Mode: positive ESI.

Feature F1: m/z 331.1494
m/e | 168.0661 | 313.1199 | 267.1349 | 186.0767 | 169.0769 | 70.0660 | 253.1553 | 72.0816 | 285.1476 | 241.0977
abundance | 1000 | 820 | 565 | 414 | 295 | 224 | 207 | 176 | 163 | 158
assignment | C8H10NO3+ | - | C13H19N2O4+ (loss of CH2O2 + H2O) | C8H12NO4+ | C11H9N2+ | C4H8N+ | C13H21N2O3+ (loss of CH2O4) | C4H10N+ | - | C14H13N2O2+ (loss of H10O5)
-> Ion C14H23N2O7+, likely [M+H]+ of C14H22N2O7; structure open. Retention 6.8 min.

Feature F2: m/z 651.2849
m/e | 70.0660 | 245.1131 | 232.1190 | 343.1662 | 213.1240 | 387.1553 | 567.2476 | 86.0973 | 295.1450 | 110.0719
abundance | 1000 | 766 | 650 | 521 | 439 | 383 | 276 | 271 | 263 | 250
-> Small ions: 110.0719 C5H8N3+, 86.0973 C5H12N+, 70.0660 C4H8N+. Often a marker: 110.0719 (histidine immonium), 86.0973 (leucine or isoleucine immonium), 70.0660 (proline immonium); isomers are possible. Retention 6.8 min.

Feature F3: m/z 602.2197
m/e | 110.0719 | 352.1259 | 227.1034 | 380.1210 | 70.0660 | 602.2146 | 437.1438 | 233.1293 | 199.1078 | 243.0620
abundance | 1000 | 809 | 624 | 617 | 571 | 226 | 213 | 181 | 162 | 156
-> Small ions: 110.0719 C5H8N3+, 70.0660 C4H8N+. Often a marker: 110.0719 (histidine immonium), 70.0660 (proline immonium); isomers are possible. Retention 6.8 min.

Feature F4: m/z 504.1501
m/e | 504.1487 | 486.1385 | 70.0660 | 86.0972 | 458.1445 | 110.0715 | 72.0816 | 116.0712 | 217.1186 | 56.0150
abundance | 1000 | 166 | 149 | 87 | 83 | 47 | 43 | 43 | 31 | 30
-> Small ions: 116.0712 C5H10NO2+, 110.0715 C5H8N3+, 86.0972 C5H12N+, 72.0816 C4H10N+, 70.0660 C4H8N+. Often a marker: 110.0715 (histidine immonium), 86.0972 (leucine or isoleucine immonium), 70.0660 (proline immonium); isomers are possible. Retention 6.8 min.

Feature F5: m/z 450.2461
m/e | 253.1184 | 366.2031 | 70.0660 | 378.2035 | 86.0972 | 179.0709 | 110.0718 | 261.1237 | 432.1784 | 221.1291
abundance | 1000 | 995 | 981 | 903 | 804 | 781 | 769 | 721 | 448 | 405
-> Small ions: 110.0718 C5H8N3+, 86.0972 C5H12N+, 70.0660 C4H8N+. Often a marker: 110.0718 (histidine immonium), 86.0972 (leucine or isoleucine immonium), 70.0660 (proline immonium); isomers are possible. Retention 6.8 min.

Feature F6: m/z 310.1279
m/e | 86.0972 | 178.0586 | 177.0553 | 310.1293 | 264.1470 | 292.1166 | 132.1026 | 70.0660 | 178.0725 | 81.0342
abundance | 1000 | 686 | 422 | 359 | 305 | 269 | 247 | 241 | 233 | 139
assignment | C5H12N+ | - | C10H9O3+ | C15H20NO6+ precursor | - | - | C6H14NO2+ | C4H8N+ | C6H12NO5+ | C5H5O+
-> Tentative composition C15H20NO6+. This ion alone may not settle the call. Retention 6.9 min.

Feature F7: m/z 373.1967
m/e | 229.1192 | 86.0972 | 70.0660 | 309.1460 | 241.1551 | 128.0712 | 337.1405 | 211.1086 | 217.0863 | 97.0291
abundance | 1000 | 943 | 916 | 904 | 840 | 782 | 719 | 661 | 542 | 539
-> Candidate ion formulas, none certain: C17H29N2O7+ (score 0.46, explains 69%). Neutral losses: C5H8O4 to 241.1551. Small ions: 128.0712 C6H10NO2+, 97.0291 C5H5O2+, 86.0972 C5H12N+, 70.0660 C4H8N+. Often a marker: 86.0972 (leucine or isoleucine immonium), 70.0660 (proline immonium); isomers are possible. Retention 6.8 min.

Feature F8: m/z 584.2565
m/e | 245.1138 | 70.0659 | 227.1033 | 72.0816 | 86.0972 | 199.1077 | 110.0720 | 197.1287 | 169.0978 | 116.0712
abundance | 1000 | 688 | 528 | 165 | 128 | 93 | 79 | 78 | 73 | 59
assignment | C10H17N2O5+ | C4H8N+ | C10H15N2O4+ | C4H10N+ | C5H12N+ | C9H15N2O3+ | C5H8N3+ | C10H17N2O2+ | C8H13N2O2+ | C5H10NO2+
-> Ion C25H38N5O11+, likely [M+H]+ of C25H37N5O11; structure open. Retention 6.8 min.

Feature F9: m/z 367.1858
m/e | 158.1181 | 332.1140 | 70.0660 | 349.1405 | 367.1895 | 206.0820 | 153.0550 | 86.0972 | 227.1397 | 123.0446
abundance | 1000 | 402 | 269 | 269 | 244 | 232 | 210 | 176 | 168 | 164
assignment | C8H16NO2+ | - | C4H8N+ | - | C18H27N2O6+ precursor | C11H12NO3+ | C8H9O3+ | C5H12N+ | C11H19N2O3+ | C7H7O2+
-> Ion C18H27N2O6+, likely [M+H]+ of C18H26N2O6; structure open. Retention 6.8 min.

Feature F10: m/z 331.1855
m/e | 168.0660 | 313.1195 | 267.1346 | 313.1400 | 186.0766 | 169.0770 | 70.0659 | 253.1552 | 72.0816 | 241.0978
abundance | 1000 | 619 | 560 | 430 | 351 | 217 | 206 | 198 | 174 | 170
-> Small ions: 169.0770 C11H9N2+, 168.0660 C8H10NO3+, 72.0816 C4H10N+, 70.0659 C4H8N+. Often a marker: 70.0659 (proline immonium); isomers are possible. Retention 6.9 min.

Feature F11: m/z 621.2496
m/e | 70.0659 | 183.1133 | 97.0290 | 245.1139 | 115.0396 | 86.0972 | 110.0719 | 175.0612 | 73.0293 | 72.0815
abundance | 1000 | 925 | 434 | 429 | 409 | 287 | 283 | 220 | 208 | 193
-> Small ions: 115.0396 C5H7O3+, 110.0719 C5H8N3+, 97.0290 C5H5O2+, 86.0972 C5H12N+, 73.0293 C3H5O2+, 72.0815 C4H10N+, 70.0659 C4H8N+. Often a marker: 110.0719 (histidine immonium), 86.0972 (leucine or isoleucine immonium), 70.0659 (proline immonium); isomers are possible. Retention 6.8 min.

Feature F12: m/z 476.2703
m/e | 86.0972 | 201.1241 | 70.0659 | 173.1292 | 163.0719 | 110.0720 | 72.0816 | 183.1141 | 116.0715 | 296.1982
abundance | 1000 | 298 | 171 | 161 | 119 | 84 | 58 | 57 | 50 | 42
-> Small ions: 173.1292 C8H17N2O2+, 116.0715 C5H10NO2+, 110.0720 C5H8N3+, 86.0972 C5H12N+, 72.0816 C4H10N+, 70.0659 C4H8N+. Often a marker: 86.0972 (leucine or isoleucine immonium), 70.0659 (proline immonium); isomers are possible. Retention 6.9 min.

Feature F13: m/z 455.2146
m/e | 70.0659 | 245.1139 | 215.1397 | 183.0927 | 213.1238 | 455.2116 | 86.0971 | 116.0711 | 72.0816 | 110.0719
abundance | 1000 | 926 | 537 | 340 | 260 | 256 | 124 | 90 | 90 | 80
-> Small ions: 116.0711 C5H10NO2+, 110.0719 C5H8N3+, 86.0971 C5H12N+, 72.0816 C4H10N+, 70.0659 C4H8N+. Often a marker: 70.0659 (proline immonium); isomers are possible. Retention 6.8 min.

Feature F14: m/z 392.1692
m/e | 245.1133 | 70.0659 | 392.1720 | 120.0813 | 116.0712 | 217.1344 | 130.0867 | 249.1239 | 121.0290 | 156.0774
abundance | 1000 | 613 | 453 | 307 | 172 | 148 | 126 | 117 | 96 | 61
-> Small ions: 156.0774 C6H10N3O2+, 130.0867 C6H12NO2+, 120.0813 C8H10N+, 116.0712 C5H10NO2+, 70.0659 C4H8N+. Often a marker: 120.0813 (phenylalanine immonium), 70.0659 (proline immonium); isomers are possible. Retention 6.8 min.

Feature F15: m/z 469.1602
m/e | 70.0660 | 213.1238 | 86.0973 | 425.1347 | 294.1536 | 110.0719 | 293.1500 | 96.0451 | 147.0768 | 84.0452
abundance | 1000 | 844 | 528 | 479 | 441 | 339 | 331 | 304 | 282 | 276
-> Small ions: 147.0768 C5H11N2O3+, 110.0719 C5H8N3+, 96.0451 C5H6NO+, 86.0973 C5H12N+, 84.0452 C4H6NO+, 70.0660 C4H8N+. Often a marker: 110.0719 (histidine immonium), 86.0973 (leucine or isoleucine immonium), 84.0452 (glutamate or glutamine fragment); isomers are possible. Retention 6.8 min.

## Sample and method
Source given for the study: cereal vinegar sediment (food)
MS platform: Q Exactive HF-X
Study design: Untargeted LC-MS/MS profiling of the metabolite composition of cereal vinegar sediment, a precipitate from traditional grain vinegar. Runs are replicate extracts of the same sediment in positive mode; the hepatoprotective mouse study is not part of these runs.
Material: cereal vinegar sediment
Extract: 80% methanol
Method: positive mode, HSS T3, Q Exactive HF-X
Dataset: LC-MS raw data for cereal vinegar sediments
Keywords: cereal vinegar sediment, LC-MS
